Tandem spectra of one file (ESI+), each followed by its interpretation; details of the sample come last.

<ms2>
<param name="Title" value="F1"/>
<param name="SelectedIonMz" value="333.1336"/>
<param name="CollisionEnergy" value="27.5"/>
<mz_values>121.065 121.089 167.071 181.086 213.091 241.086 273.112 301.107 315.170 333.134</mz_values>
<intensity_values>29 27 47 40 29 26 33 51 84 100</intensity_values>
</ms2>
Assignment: The ion at 167.071 would be the monomer if this is a proton-bound dimer. Mass differences fit CH4O to 301.107, C2H4O2 to 273.112. By mass alone: 121.065 C8H9O+. Formula: undetermined. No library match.

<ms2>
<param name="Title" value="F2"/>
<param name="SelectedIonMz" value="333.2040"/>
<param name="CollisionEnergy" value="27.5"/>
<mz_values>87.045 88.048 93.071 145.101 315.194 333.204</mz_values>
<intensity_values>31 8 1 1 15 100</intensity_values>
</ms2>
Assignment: Tentative composition C18H30NaO4+.
Annotated peaks: 333.204 = C18H30NaO4+ precursor | 315.194 = C18H28NaO3+ loss of H2O | 87.045 = C4H7O2+

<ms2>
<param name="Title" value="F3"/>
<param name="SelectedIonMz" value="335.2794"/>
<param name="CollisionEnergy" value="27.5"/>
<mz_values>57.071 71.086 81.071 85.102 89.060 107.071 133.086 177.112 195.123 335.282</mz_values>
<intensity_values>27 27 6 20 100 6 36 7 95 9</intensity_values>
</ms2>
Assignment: Tentatively 2-[2-[2-(2-decoxyethoxy)ethoxy]ethoxy]ethanol, CCCCCCCCCCOCCOCCOCCOCCO or a related isomer (C18H38O5, [M+H]+). Likely class: Organooxygen compounds.
Structure candidates for C18H38O5 [M+H]+, most likely first: 2-[2-[2-(2-decoxyethoxy)ethoxy]ethoxy]ethanol, CCCCCCCCCCOCCOCCOCCOCCO 68% | not listed 32%
Annotated peaks: 335.282 = C18H39O5+ precursor | 195.123 = C8H19O5+ loss of C10H20 | 107.071 = C4H11O3+ | 85.102 = C6H13+ | 81.071 = C6H9+ | 71.086 = C5H11+ | 57.071 = C4H9+

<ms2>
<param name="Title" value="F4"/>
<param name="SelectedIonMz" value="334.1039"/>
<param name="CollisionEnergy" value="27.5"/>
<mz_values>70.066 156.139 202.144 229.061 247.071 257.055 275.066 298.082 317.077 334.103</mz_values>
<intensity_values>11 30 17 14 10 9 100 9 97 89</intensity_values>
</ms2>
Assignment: Mass differences fit NH3 to 317.077. By mass alone: 156.139 C9H18NO+. Formula: undetermined. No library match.

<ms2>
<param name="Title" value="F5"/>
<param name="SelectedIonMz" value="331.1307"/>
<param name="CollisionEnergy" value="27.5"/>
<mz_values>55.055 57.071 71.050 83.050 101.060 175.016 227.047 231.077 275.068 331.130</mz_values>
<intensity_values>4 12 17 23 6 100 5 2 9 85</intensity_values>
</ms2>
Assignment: Tentative formulas, best first: C15H24O6P+ (66% of fragment height); C20H20NaO3+ (66% of fragment height). The first would be C15H23O6P as [M+H]+. Assuming C15H24O6P+: assigned ions: 275.068 C11H16O6P+, 227.047 C10H12O4P+, 175.016 C6H8O4P+, 101.060 C5H9O2+, 83.050 C5H7O+, 71.050 C4H7O+, 57.071 C4H9+. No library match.

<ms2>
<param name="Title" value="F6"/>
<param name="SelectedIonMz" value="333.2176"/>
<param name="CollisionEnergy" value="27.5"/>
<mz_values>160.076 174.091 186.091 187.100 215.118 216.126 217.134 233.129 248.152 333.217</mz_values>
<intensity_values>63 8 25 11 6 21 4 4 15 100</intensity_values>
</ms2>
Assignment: Likely formula C19H28N2O3 ([M+H]+, ion C19H29N2O3+).
Annotated peaks: 333.217 = C19H29N2O3+ precursor | 248.152 = C14H20N2O2+• | 233.129 = C13H17N2O2+ loss of C6H12O | 217.134 = C13H17N2O+ loss of C6H12O2 | 216.126 = C13H16N2O+• | 215.118 = C13H15N2O+ loss of C6H14O2 | 187.100 = C12H13NO+• | 186.091 = C12H12NO+ loss of C7H17NO2 | 174.091 = C11H12NO+ loss of C8H17NO2 | 160.076 = C10H10NO+ loss of C9H19NO2

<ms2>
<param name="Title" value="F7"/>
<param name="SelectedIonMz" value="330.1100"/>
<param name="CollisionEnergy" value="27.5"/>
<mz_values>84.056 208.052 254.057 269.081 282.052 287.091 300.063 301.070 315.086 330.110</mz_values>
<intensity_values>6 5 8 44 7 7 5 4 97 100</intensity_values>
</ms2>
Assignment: Reads as metal adduct ion.

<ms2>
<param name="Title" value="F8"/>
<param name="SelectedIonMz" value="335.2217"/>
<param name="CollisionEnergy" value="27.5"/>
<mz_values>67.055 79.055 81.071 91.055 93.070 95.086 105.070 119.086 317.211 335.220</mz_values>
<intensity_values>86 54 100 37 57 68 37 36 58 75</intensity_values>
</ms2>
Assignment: Tentative composition C18H32NaO4+.
Annotated peaks: 335.220 = C18H32NaO4+ precursor | 119.086 = C9H11+ | 105.070 = C8H9+ | 95.086 = C7H11+ | 93.070 = C7H9+ | 91.055 = C7H7+ | 81.071 = C6H9+ | 79.055 = C6H7+ | 67.055 = C5H7+

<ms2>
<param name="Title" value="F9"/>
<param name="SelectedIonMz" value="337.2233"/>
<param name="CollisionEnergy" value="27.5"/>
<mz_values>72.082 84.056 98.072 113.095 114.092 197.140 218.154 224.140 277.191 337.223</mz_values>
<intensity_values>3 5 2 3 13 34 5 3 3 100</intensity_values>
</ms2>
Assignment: Tentative formulas, best first: C17H29N4O3+ (90% of fragment height). The first would be C17H28N4O3 as [M+H]+. Assuming C17H29N4O3+: fragments: 277.191 C16H25N2O2+, 224.140 C11H18N3O2+, 218.154 C14H20NO+, 197.140 C9H17N4O+, 114.092 C6H12NO+, 98.072 C4H8N3+, 84.056 C3H6N3+, 72.082 C4H10N+. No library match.

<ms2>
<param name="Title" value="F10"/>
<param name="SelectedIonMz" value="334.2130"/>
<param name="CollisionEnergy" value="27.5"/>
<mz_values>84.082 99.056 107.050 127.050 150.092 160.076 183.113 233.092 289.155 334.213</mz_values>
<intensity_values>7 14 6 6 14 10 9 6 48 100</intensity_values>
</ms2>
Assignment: Tentative composition C18H28N3O3+.
Annotated peaks: 334.213 = C18H28N3O3+ precursor | 289.155 = C16H21N2O3+ loss of C2H7N | 233.092 = C12H13N2O3+ loss of C6H15N | 183.113 = C9H15N2O2+ loss of C9H13NO | 160.076 = C10H10NO+ loss of C8H18N2O2 | 150.092 = C9H12NO+ loss of C9H16N2O2 | 127.050 = C5H7N2O2+ | 107.050 = C7H7O+ | 99.056 = C4H7N2O+ | 84.082 = C5H10N+

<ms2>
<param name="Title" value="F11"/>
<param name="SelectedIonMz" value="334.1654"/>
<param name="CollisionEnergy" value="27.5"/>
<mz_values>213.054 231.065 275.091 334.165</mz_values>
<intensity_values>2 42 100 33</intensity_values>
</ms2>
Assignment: Tentative composition C18H24NO5+.
Annotated peaks: 334.165 = C18H24NO5+ precursor | 275.091 = C15H15O5+ loss of C3H9N | 231.065 = C13H11O4+ loss of C5H13NO

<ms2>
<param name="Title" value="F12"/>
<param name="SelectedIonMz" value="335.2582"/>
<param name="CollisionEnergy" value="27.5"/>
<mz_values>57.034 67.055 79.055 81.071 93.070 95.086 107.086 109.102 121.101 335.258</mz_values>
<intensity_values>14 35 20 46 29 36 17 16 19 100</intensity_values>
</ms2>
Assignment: A weak lead: MG 18:3, C21H36O4, [M+H-H2O]+.
Annotated peaks: 335.258 = C21H35O3+ precursor | 121.101 = C9H13+ | 109.102 = C8H13+ | 107.086 = C8H11+ | 95.086 = C7H11+ | 93.070 = C7H9+ | 81.071 = C6H9+ | 79.055 = C6H7+ | 67.055 = C5H7+ | 57.034 = C3H5O+

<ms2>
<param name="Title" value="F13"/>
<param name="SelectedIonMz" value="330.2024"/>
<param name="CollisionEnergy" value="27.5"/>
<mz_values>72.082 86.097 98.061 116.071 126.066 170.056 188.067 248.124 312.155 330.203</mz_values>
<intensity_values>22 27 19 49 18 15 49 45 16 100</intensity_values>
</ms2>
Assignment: Likely formula C15H27N3O5 ([M+H]+, ion C15H28N3O5+).
Structure candidates for C15H27N3O5 [M+H]+, most likely first: CC(C)=CCCC(C(=O)O)C1CN(CC(O)C(O)CO)C(=N)N1 (in silico) 13% | Leu-Thr-Pro, CC(C)CC(N)C(=O)NC(C(=O)N1CCCC1C(=O)O)C(C)O 7% | Ile-Thr-Pro, CCC(C)C(N)C(=O)NC(C(=O)N1CCCC1C(=O)O)C(C)O 5% | not listed 75%
Annotated peaks: 330.203 = C15H28N3O5+ precursor | 248.124 = C9H18N3O5+ loss of C6H10 | 188.067 = C6H10N3O4+ loss of C9H18O | 170.056 = C6H8N3O3+ loss of C9H20O2 | 126.066 = C5H8N3O+ | 116.071 = C5H10NO2+ | 98.061 = C5H8NO+ | 86.097 = C5H12N+ | 72.082 = C4H10N+

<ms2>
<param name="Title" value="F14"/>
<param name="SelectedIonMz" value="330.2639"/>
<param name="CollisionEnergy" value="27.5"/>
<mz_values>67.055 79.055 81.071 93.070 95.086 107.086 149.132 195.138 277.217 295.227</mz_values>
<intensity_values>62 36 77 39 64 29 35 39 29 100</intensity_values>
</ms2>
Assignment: Likely formula C18H32O4 ([M+NH4]+, ion C18H36NO4+).
Annotated peaks: 295.227 = C18H31O3+ loss of H2O + NH3 | 277.217 = C18H29O2+ loss of 2 H2O + NH3 | 149.132 = C11H17+ loss of C7H19NO4 | 107.086 = C8H11+ | 95.086 = C7H11+ | 93.070 = C7H9+ | 81.071 = C6H9+ | 79.055 = C6H7+ | 67.055 = C5H7+

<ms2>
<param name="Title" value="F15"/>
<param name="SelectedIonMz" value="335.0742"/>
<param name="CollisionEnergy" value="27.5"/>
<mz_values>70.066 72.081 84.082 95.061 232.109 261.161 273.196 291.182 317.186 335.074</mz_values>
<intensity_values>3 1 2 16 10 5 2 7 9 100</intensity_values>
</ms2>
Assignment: By mass alone: 95.061 C5H7N2+, 72.081 C4H10N+. Formula: undetermined. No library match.

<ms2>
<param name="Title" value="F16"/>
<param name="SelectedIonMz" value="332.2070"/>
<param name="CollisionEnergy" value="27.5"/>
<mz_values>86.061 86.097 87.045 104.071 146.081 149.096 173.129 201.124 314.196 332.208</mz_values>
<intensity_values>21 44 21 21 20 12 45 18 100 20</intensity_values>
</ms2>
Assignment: Likely formula C16H29NO6 ([M+H]+, ion C16H30NO6+).
Annotated peaks: 332.208 = C16H30NO6+ precursor | 314.196 = C16H28NO5+ loss of H2O | 149.096 = C10H13O+ loss of C6H17NO5 | 146.081 = C6H12NO3+ loss of C10H18O3 | 104.071 = C4H10NO2+ | 87.045 = C4H7O2+ | 86.097 = C5H12N+ | 86.061 = C4H8NO+

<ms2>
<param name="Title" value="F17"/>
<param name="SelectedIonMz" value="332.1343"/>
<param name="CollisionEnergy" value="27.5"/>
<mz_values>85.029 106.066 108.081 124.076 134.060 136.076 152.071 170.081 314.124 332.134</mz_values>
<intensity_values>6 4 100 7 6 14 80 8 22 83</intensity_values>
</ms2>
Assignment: Tentatively Pyridoxine + O-Hex, Cc1ncc(COC2OC(CO)C(O)C(O)C2O)c(CO)c1O or a related isomer (C14H21NO8, [M+H]+). Likely class: Pyridines and derivatives.
Structure candidates for C14H21NO8 [M+H]+, most likely first: Pyridoxine + O-Hex, Cc1ncc(COC2OC(CO)C(O)C(O)C2O)c(CO)c1O 24% | Cc1ncc(COCC2OC(O)C(O)C(O)C2O)c(CO)c1O 6% | Cc1ncc(COC2(CO)OC(CO)C(O)C2O)c(CO)c1O 4% | not listed 66%
Annotated peaks: 332.134 = C14H22NO8+ precursor | 314.124 = C14H20NO7+ loss of H2O | 170.081 = C8H12NO3+ loss of C6H10O5 | 152.071 = C8H10NO2+ loss of C6H12O6 | 136.076 = C8H10NO+ loss of C6H12O7 | 134.060 = C8H8NO+ loss of C6H14O7 | 124.076 = C7H10NO+ | 108.081 = C7H10N+ | 85.029 = C4H5O2+

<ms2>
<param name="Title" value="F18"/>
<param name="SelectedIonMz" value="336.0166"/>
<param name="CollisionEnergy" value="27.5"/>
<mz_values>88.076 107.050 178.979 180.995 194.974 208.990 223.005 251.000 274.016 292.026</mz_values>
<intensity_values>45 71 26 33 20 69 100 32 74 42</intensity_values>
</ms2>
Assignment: Mass differences fit CO2 to 292.026. By mass alone: 107.050 C7H7O+, 88.076 C4H10NO+. Formula: undetermined. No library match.

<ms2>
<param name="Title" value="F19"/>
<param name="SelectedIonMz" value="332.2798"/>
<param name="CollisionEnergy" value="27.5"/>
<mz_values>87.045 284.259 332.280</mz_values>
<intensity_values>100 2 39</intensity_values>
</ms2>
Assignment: Tentative composition C18H38NO4+.
Annotated peaks: 332.280 = C18H38NO4+ precursor | 87.045 = C4H7O2+

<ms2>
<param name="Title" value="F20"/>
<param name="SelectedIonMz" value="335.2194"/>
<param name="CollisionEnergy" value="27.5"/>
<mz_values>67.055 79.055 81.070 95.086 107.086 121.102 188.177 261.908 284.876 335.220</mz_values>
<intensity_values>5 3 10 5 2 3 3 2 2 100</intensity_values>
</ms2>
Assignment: By mass alone: 121.102 C9H13+, 107.086 C8H11+, 95.086 C7H11+, 81.070 C6H9+. Formula: undetermined. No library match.

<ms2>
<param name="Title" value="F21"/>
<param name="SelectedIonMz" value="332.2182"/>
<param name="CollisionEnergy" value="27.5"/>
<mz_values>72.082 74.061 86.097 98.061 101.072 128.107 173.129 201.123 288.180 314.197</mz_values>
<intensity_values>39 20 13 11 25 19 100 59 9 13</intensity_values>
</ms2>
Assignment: Likely formula C15H29N3O5 ([M+H]+, ion C15H30N3O5+).
Structure candidates for C15H29N3O5 [M+H]+, most likely first: Thr-Val-Leu, CC(C)CC(NC(=O)C(NC(=O)C(N)C(C)O)C(C)C)C(=O)O 20% | Thr-Val-Ile, CCC(C)C(NC(=O)C(NC(=O)C(N)C(C)O)C(C)C)C(=O)O 14% | not listed 66%
Annotated peaks: 288.180 = C14H26NO5+ loss of CH4N2 | 201.123 = C9H17N2O3+ loss of C6H13NO2 | 173.129 = C8H17N2O2+ loss of C7H13NO3 | 128.107 = C7H14NO+ | 101.072 = C4H9N2O+ | 98.061 = C5H8NO+ | 86.097 = C5H12N+ | 74.061 = C3H8NO+ | 72.082 = C4H10N+

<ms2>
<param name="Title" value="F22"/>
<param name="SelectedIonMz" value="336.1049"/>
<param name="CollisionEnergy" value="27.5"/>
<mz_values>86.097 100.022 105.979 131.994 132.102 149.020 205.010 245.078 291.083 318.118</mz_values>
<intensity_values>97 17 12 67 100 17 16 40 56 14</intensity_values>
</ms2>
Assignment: Likely formula C12H21N3O4S2 ([M+H]+, ion C12H22N3O4S2+).
Annotated peaks: 291.083 = C11H19N2O3S2+ loss of CH3NO | 245.078 = C10H17N2OS2+ loss of C2H5NO3 | 205.010 = C6H9N2O2S2+ loss of C6H13NO2 | 149.020 = C4H9N2S2+ loss of C8H13NO4 | 132.102 = C6H14NO2+ | 131.994 = C4H6NS2+ | 105.979 = C2H4NS2+ | 100.022 = C4H6NS+ | 86.097 = C5H12N+

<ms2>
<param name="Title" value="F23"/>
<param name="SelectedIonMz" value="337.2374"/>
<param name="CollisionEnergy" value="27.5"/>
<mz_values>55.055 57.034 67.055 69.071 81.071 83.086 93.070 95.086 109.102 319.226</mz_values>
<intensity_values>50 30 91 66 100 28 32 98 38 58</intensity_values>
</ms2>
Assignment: Likely formula C20H32O4 ([M+H]+, ion C20H33O4+).
Annotated peaks: 319.226 = C20H31O3+ loss of H2O | 109.102 = C8H13+ | 95.086 = C7H11+ | 93.070 = C7H9+ | 83.086 = C6H11+ | 81.071 = C6H9+ | 69.071 = C5H9+ | 67.055 = C5H7+ | 57.034 = C3H5O+ | 55.055 = C4H7+

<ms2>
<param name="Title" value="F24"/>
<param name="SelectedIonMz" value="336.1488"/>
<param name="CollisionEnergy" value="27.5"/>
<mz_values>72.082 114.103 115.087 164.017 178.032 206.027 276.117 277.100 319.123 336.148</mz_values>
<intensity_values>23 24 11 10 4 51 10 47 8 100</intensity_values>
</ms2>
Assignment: Likely formula C15H21N5O2S ([M+H]+, ion C15H22N5O2S+).
Structure candidates for C15H21N5O2S [M+H]+, most likely first: CCOc1nc(C(=O)NCCCCNC(=N)N)cc2ccsc12 (in silico) 20% | not listed 80%
Annotated peaks: 336.148 = C15H22N5O2S+ precursor | 319.123 = C15H19N4O2S+ loss of NH3 | 277.100 = C14H17N2O2S+ loss of CH5N3 | 276.117 = C14H18N3OS+ loss of CH4N2O | 206.027 = C10H8NO2S+ loss of C5H14N4 | 178.032 = C9H8NOS+ loss of C6H14N4O | 164.017 = C8H6NOS+ loss of C7H16N4O | 115.087 = C5H11N2O+ | 114.103 = C5H12N3+ | 72.082 = C4H10N+

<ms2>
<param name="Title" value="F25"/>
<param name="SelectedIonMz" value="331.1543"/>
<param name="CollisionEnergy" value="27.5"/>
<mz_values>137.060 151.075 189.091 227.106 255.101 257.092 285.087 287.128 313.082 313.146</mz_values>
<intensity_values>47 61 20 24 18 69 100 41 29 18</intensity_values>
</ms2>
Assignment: Likely formula C19H22O5 ([M+H]+, ion C19H23O5+).
Annotated peaks: 287.128 = C17H19O4+ loss of C2H4O | 255.101 = C16H15O3+ loss of C3H8O2 | 227.106 = C15H15O2+ loss of C4H8O3 | 189.091 = C12H13O2+ loss of C7H10O3 | 151.075 = C9H11O2+ loss of C10H12O3 | 137.060 = C8H9O2+ loss of C11H14O3

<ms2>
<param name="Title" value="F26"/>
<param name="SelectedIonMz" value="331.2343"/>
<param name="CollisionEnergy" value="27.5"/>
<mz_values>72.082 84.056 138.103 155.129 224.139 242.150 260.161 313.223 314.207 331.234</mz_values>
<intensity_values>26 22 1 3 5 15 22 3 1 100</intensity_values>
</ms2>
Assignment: Likely formula C15H30N4O4 ([M+H]+, ion C15H31N4O4+).
Annotated peaks: 331.234 = C15H31N4O4+ precursor | 313.223 = C15H29N4O3+ loss of H2O | 260.161 = C11H22N3O4+ loss of C4H9N | 242.150 = C11H20N3O3+ loss of C4H11NO | 155.129 = C7H15N4+ loss of C8H16O4 | 138.103 = C7H12N3+ loss of C8H19NO4 | 84.056 = C3H6N3+ | 72.082 = C4H10N+

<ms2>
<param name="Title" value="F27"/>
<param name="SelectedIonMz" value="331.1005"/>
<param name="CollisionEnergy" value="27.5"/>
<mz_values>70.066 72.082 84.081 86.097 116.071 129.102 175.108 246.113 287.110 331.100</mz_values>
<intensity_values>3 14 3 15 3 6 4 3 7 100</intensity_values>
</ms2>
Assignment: Mass differences fit CO2 to 287.110. By mass alone: 129.102 C6H13N2O+, 116.071 C5H10NO2+, 86.097 C5H12N+, 84.081 C5H10N+. Commonly read as 86.097 (leucine or isoleucine immonium), 84.081 (lysine or pipecolate immonium), though other structures fit. Formula: undetermined. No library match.

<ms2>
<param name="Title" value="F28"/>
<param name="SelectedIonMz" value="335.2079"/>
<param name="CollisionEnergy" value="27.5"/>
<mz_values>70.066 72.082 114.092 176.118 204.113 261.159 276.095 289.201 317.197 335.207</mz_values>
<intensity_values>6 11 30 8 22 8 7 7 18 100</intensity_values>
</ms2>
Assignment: Tentative composition C17H27N4O3+.
Annotated peaks: 335.207 = C17H27N4O3+ precursor | 317.197 = C17H25N4O2+ loss of H2O | 204.113 = C11H14N3O+ loss of C6H13NO2 | 176.118 = C10H14N3+ loss of C7H13NO3 | 114.092 = C6H12NO+ | 72.082 = C4H10N+ | 70.066 = C4H8N+

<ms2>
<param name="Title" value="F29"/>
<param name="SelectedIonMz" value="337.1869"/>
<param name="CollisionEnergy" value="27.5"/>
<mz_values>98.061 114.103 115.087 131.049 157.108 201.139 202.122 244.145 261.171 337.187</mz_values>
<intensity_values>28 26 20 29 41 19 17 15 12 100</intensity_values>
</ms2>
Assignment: Tentative composition C16H25N4O4+.
Annotated peaks: 337.187 = C16H25N4O4+ precursor | 261.171 = C14H21N4O+ loss of C2H4O3 | 244.145 = C14H18N3O+ loss of C2H7NO3 | 202.122 = C13H16NO+ loss of C3H9N3O3 | 201.139 = C13H17N2+ loss of C3H8N2O4 | 157.108 = C6H13N4O+ loss of C10H12O3 | 131.049 = C9H7O+ | 115.087 = C5H11N2O+ | 114.103 = C5H12N3+ | 98.061 = C5H8NO+

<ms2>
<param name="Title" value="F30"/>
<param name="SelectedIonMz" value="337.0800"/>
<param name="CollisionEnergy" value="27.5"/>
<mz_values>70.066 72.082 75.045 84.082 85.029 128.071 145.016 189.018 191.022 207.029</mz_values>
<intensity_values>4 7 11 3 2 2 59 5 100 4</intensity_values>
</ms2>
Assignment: Mass differences fit C6H10O4 to 191.022. Tentative formulas, best first: C12H18ClN2O7+ (57% of fragment height); C11H18N2O8P+ (57% of fragment height). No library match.

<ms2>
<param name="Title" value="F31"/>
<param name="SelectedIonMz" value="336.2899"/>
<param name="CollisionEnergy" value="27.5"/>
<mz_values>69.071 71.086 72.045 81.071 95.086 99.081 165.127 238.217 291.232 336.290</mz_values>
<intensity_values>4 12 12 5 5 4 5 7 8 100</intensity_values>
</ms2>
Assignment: Likely formula C21H37NO2 ([M+H]+, ion C21H38NO2+).
Annotated peaks: 336.290 = C21H38NO2+ precursor | 291.232 = C19H31O2+ loss of C2H7N | 238.217 = C15H28NO+ loss of C6H10O | 165.127 = C11H17O+ loss of C10H21NO | 99.081 = C6H11O+ | 95.086 = C7H11+ | 81.071 = C6H9+ | 72.045 = C3H6NO+ | 71.086 = C5H11+ | 69.071 = C5H9+

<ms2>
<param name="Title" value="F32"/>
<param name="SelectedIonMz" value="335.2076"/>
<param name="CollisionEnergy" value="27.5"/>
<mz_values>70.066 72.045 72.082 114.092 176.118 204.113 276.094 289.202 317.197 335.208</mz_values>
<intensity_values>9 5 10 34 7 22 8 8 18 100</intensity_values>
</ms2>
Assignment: Tentative composition C17H27N4O3+.
Annotated peaks: 335.208 = C17H27N4O3+ precursor | 317.197 = C17H25N4O2+ loss of H2O | 204.113 = C11H14N3O+ loss of C6H13NO2 | 176.118 = C10H14N3+ loss of C7H13NO3 | 114.092 = C6H12NO+ | 72.082 = C4H10N+ | 72.045 = C3H6NO+ | 70.066 = C4H8N+

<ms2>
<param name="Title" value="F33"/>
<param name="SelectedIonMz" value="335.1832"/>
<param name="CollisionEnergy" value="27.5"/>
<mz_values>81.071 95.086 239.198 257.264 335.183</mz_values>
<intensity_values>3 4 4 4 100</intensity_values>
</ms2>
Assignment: Likely formula C17H28O5 ([M+Na]+, ion C17H28NaO5+).
Structure candidates for C17H28O5 [M+Na]+, most likely first: 4beta-acetoxy-9beta-10beta-15alpha-trihydroxyprobotrydial, CC(=O)OC1CC(C)C2C(O)C(O)C3(C)CC(C)(C)C1C23O 15% | Cytospolide A, CCCCCC1OC(=O)C(C)C(OC(C)=O)C=CCCC1O 4% | not listed 81%
Annotated peaks: 335.183 = C17H28NaO5+ precursor | 95.086 = C7H11+ | 81.071 = C6H9+

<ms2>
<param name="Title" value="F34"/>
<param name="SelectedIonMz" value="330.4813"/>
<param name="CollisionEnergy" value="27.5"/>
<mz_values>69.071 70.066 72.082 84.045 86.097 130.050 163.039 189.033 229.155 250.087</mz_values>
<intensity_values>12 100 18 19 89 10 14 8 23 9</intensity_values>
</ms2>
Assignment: By mass alone: 130.050 C5H8NO3+, 86.097 C5H12N+. Commonly read as 86.097 (leucine or isoleucine immonium), though other structures fit. Formula: undetermined. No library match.

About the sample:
Organism listed for the study: Selaginella moellendorffii
Acquired on: Q Exactive
Project: Reference metabolome of Selaginella moellendorffii, several tissues, redundant spectra removed
